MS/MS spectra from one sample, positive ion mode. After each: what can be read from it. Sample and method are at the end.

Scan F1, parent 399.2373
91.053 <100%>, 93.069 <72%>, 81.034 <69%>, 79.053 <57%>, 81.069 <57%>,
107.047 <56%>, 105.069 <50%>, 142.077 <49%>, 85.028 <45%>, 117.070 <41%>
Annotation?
C21H35O7+; most likely C21H34O7 as [M+H]+. No structure assigned. It comes off at 175 s.
Peak assignments: 142.077 C11H10+•; 117.070 C9H9+; 105.069 C8H9+; 93.069 C7H9+; 85.028 C4H5O2+; 81.069 C6H9+; 81.034 C5H5O+; 79.053 C6H7+

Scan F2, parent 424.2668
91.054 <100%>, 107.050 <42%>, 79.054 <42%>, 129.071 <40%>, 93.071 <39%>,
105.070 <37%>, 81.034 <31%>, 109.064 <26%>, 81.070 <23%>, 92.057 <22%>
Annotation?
Best ion formula, uncertain: C23H38NO6+. A better scan would help confirm this. It comes off at 179 s.
Peak assignments: 129.071 C10H9+; 109.064 C7H9O+; 107.050 C7H7O+; 105.070 C8H9+; 93.071 C7H9+; 91.054 C7H7+; 81.070 C6H9+; 81.034 C5H5O+; 79.054 C6H7+

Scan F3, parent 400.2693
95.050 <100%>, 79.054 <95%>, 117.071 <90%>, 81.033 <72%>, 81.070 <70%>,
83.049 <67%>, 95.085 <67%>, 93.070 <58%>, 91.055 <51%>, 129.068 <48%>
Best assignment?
Best ion formula, uncertain: C21H38NO6+. It comes off at 184 s.
Peak assignments: 117.071 C9H9+; 95.085 C7H11+; 95.050 C6H7O+; 93.070 C7H9+; 91.055 C7H7+; 83.049 C5H7O+; 81.070 C6H9+; 81.033 C5H5O+; 79.054 C6H7+

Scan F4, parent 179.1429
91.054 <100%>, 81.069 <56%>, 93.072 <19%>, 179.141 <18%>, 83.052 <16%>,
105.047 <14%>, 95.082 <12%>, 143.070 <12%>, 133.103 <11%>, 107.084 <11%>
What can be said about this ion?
C12H19O+; most likely C12H18O as [M+H]+. No structure assigned. It comes off at 212 s.
Peak assignments: 179.141 C12H19O+ (precursor); 107.084 C8H11+; 91.054 C7H7+; 81.069 C6H9+
Chance of each structure for C12H18O [M+H]+: 2-cyclohexylidenecyclohexan-1-one, O=C1CCCCC1=C1CCCCC1 (0.13); 4-methylundec-4-en-10-ynal, C#CCCCCC=C(C)CCC=O (0.04); tricyclo[5.3.1.01,7]undecane-8-carbaldehyde, O=CC1CCC23CCCCCC12C3 (0.04); other (0.79)

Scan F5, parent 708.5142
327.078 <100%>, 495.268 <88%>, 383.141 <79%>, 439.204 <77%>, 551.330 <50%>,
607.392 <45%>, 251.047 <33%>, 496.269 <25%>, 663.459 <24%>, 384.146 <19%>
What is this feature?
Precursor loses C2H7N to 663.459. It comes off at 358 s.

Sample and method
Organism: Mus musculus
Acquired on: maXis
Health: uninfected control
Material: heart tissue
Dataset: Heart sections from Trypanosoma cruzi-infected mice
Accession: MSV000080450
